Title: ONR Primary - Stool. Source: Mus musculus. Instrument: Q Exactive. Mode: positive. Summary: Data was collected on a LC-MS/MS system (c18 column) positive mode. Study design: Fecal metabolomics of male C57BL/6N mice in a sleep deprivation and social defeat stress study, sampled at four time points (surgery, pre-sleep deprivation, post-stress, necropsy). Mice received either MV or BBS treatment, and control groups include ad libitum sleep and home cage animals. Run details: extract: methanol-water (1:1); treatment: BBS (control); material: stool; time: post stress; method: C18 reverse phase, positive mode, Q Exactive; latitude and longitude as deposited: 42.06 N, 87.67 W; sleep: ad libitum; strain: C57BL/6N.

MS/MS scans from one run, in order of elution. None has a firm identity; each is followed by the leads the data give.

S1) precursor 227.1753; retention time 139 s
227.175 100 C12H23N2O2+ (precursor)
86.097 18 C5H12N+
84.081 5 C5H10N+
183.150 4
86.092 2
Interpretation: Ion formula C12H23N2O2+; adduct and structure open. Estimated probability 1.00.
Structure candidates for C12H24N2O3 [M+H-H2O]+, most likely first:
- Leucylleucine, CC(C)CC(N)C(=O)NC(CC(C)C)C(=O)O (0.28)
- not listed (0.72)

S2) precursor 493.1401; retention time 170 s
395.163 100 C19H27N2O5S+ (H3PO4 lost)
261.126 32
107.049 32 C7H7O+
159.059 22 C6H11N2OS+
142.086 8 C7H12NO2+
184.097 8 C9H14NO3+
99.055 8 C4H7N2O+
132.048 8 C5H10NOS+
120.081 8 C8H10N+
396.167 6
86.097 6 C5H12N+
88.022 5 C3H6NS+
175.053 5
114.037 5 C5H8NS+
84.081 5 C5H10N+
183.042 5 C5H12O5P+
72.081 5 C4H10N+
484.299 4
290.233 4
345.354 4
240.263 3
55.957 3
91.126 3
Interpretation: Ion C19H30N2O9PS+, likely [M+H]+ of C19H29N2O9PS; structure open. Class: Carboxylic acids and derivatives. Estimated probability 0.88.
Structure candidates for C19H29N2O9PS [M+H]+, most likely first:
- CC(C)(COP(=O)(O)O)C(O)C(=O)NCCC(=O)NCCSC(=O)Cc1ccc(O)cc1 (in silico) (0.19)
- not listed (0.81)

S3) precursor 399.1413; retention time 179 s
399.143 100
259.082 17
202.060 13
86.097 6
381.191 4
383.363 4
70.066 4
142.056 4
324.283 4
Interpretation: By mass alone: 86.097 C5H12N+, 70.066 C4H8N+. Commonly read as 86.097 (leucine or isoleucine immonium), 70.066 (proline immonium), though other structures fit.

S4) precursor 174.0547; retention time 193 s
146.060 100 C9H8NO+ (CO lost)
150.014 14
132.081 6
145.065 5
151.938 5
145.101 4
122.019 4
174.055 4 C10H8NO2+ (precursor)
131.086 4
70.065 4
119.085 3
159.104 3
91.054 3
132.003 3
147.117 3
109.102 3
105.070 3
147.065 3
84.892 2
Interpretation: Best ion formula, uncertain: C10H8NO2+. May be an in-source fragment. Estimated probability 0.88.

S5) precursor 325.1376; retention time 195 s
160.075 100 C10H10NO+
202.084 78
261.041 45
81.070 13 C6H9+
146.057 11
84.081 9 C5H10N+
109.065 8 C7H9O+
147.117 8 C11H15+
95.086 7 C7H11+
161.079 6
105.069 6 C8H9+
177.102 6 C10H13N2O+
257.897 6
137.097 6 C9H13O+
86.096 5 C5H12N+
107.049 5 C7H7O+
57.962 5
Interpretation: Best ion formula, uncertain: C15H21N2O6+. The call may need more than this one scan. Estimated probability 0.61.
Structure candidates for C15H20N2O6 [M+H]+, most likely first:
- Quinoxalinedione + 2Methyl +, Cc1cc2[nH]c(=O)c(=O)n(CC(O)C(O)C(O)CO)c2cc1C (0.41)
- not listed (0.59)

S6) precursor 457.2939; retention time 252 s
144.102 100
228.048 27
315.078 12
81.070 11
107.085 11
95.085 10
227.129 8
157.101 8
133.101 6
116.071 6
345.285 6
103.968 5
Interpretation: By mass alone: 157.101 C12H13+, 144.102 C7H14NO2+, 133.101 C10H13+, 116.071 C5H10NO2+, 107.085 C8H11+, 95.085 C7H11+, 81.070 C6H9+.

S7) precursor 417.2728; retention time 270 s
417.272 100 C22H38N2NaO4+ (precursor)
399.328 70
159.117 39 C12H15+
81.070 34 C6H9+
381.317 32
145.101 32 C11H13+
109.101 31 C8H13+
105.070 29 C8H9+
119.085 28 C9H11+
230.121 26
107.086 23 C8H11+
95.086 17 C7H11+
93.070 16 C7H9+
199.149 15 C15H19+
135.117 15 C10H15+
147.117 14 C11H15+
167.070 13 C9H11O3+
173.132 13 C13H17+
253.194 11
185.132 11 C14H17+
99.080 11 C6H11O+
121.101 11 C9H13+
161.132 10 C12H17+
83.085 10 C6H11+
197.132 9 C15H17+
132.011 9
363.304 9
123.117 9 C9H15+
Interpretation: Ion C22H38N2NaO4+, likely [M+Na]+ of C22H38N2O4; structure open. This ion alone may not settle the call. Estimated probability 0.71.

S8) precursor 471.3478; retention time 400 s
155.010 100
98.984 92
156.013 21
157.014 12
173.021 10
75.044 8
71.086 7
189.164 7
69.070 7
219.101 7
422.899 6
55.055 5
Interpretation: Best ion formula, uncertain: C30H47O4+. This scan alone may not settle the call. Some main peaks are unassigned, so the spectrum may be mixed.

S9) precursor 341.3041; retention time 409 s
341.305 100 C21H41O3+ (precursor)
301.141 98
71.086 37 C5H11+
57.070 34 C4H9+
85.102 22 C6H13+
95.086 13 C7H11+
81.070 8 C6H9+
130.961 6
273.315 6
73.971 6
253.140 6
83.086 6 C6H11+
57.034 5 C3H5O+
Interpretation: Ion formula C21H41O3+; adduct and structure open. Class: Glycerolipids. May be an in-source fragment. Estimated probability 0.94.

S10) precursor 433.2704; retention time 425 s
169.026 100 C4H10O5P+
113.000 75 CH6O4P+
95.086 22 C7H11+
187.036 17 C4H12O6P+
109.101 16 C8H13+
67.055 16 C5H7+
81.070 14 C6H9+
271.205 8 C19H27O+
123.116 7 C9H15+
135.117 6 C10H15+
121.101 6 C9H13+
415.323 5
255.211 5 C19H27+
142.055 5
273.221 5 C19H29O+
97.101 5 C7H13+
107.086 5 C8H11+
210.772 4
137.133 4 C10H17+
165.092 4
109.065 4 C7H9O+
121.930 4
109.012 4
111.117 4
145.102 4
69.070 4
200.996 4
69.015 3
Interpretation: Ion C22H42O6P+, likely [M+H]+ of C22H41O6P; structure open. Estimated probability 0.83.
Structure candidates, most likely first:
- CCCCCCCCC=CCCCCCCCC(=O)OCC1COP(=O)(OC)O1 as [M+H]+ (0.26)
- CCCCCC=CCC=CCCCCCCC=COCC(O)COP(=O)(O)OC as [M+H]+ (in silico) (0.09)
- CCCCCCCCC=CCCCCCCCC(=O)OCC(O)COP(=O)(O)OC as [M+H-H2O]+ (0.03)
- not listed (0.62)

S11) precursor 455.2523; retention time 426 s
115.037 100 C3H8NaO3+
455.253 75 C22H41NaO6P+ (precursor)
175.148 28 C13H19+
107.085 24 C8H11+
161.133 19 C12H17+
95.085 19 C7H11+
191.008 18 C4H9NaO5P+
159.117 17 C12H15+
121.101 16 C9H13+
173.132 15 C13H17+
187.148 15 C14H19+
213.164 15 C16H21+
201.164 15 C15H21+
109.101 13 C8H13+
363.287 13 C21H40NaO3+ (CHO3P lost)
93.070 13 C7H9+
149.132 12 C11H17+
219.175 12 C15H23O+
133.102 11 C10H13+
105.070 11 C8H9+
135.117 11 C10H15+
145.101 10 C11H13+
163.112 10 C11H15O+
346.282 9
191.143 9 C13H19O+
69.070 9 C5H9+
119.086 8 C9H11+
147.117 8 C11H15+
Interpretation: Ion C22H41NaO6P+, likely [M+Na]+ of C22H41O6P; structure open. This ion alone may not settle the call. Estimated probability 0.80.

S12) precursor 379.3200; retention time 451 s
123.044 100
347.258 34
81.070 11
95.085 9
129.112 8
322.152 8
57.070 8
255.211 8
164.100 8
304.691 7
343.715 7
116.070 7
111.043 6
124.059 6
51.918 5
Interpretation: By mass alone: 123.044 C7H7O2+, 116.070 C5H10NO2+, 95.085 C7H11+, 81.070 C6H9+, 57.070 C4H9+.

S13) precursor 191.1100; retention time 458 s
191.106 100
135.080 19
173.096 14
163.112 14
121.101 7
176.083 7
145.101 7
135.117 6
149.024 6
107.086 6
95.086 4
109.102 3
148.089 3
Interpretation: No annotation.

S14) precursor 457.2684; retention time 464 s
457.269 100 C22H43NaO6P+ (precursor)
191.008 20 C4H9NaO5P+
134.982 11 CH5NaO4P+
165.091 7 C10H13O2+
363.288 5 C21H40NaO3+ (CH3O3P lost)
288.714 5
348.293 5
238.293 4
359.113 4
Interpretation: Ion C22H43NaO6P+, likely [M+Na]+ of C22H43O6P; structure open. Estimated probability 0.86.
Structure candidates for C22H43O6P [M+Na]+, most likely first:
- CCCCCCCCCCCCCCCCCC(=O)OCC1COP(=O)(OC)O1 (in silico) (0.10)
- CCCCCCCCC=CCCCCCCCC1OCC(COP(=O)(O)OC)O1 (in silico) (0.05)
- not listed (0.85)

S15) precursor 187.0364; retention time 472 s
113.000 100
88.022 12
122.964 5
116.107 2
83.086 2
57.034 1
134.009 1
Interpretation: Tentative formulas, best first: C4H12O6P+ 0.62. The first would be C4H11O6P as [M+H]+.

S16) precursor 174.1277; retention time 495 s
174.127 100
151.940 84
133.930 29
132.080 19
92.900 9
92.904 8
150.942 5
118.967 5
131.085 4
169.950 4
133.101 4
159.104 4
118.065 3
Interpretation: Best ion formula, uncertain: C12H16N+.

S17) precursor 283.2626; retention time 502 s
83.086 100 C6H11+
231.899 94
71.086 91 C5H11+
57.070 54 C4H9+
69.070 50 C5H9+
97.101 45 C7H13+
121.100 37 C9H13+
81.070 36 C6H9+
88.076 35
111.117 32 C8H15+
95.085 32 C7H11+
208.884 30
109.102 28 C8H13+
55.055 26 C4H7+
161.108 25
123.117 24 C9H15+
135.118 22 C10H15+
132.044 21
Interpretation: Ion C18H35O2+, likely [M+H]+ of C18H34O2; structure open. Class: Fatty Acyls. Estimated probability 0.89.

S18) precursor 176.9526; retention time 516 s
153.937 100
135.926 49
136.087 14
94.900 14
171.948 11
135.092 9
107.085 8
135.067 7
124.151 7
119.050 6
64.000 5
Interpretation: Reads as inorganic or metal-containing ion. Estimated probability 0.80.

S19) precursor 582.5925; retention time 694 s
282.278 100 C18H36NO+
281.295 29 C18H37N2+
299.305 11 C18H39N2O+
469.108 9
279.696 8
227.994 8
52.051 7
Interpretation: Best ion formula, uncertain: C36H76N3O2+. Estimated probability 0.51.
Structure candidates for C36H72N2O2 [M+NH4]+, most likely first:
- N-[2-(hexadecanoylamino)ethyl]octadecanamide, CCCCCCCCCCCCCCCCCC(=O)NCCNC(=O)CCCCCCCCCCCCCCC (0.43)
- not listed (0.57)

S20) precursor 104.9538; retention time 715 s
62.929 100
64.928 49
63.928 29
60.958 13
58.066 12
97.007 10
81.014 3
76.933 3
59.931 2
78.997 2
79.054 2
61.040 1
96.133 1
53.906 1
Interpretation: Reads as inorganic or metal-containing ion. Estimated probability 0.80.

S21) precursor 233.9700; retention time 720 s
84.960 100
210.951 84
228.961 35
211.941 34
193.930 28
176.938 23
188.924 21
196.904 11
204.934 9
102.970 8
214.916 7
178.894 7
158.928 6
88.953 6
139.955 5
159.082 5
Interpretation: Reads as inorganic or metal-containing ion. Estimated probability 0.80.
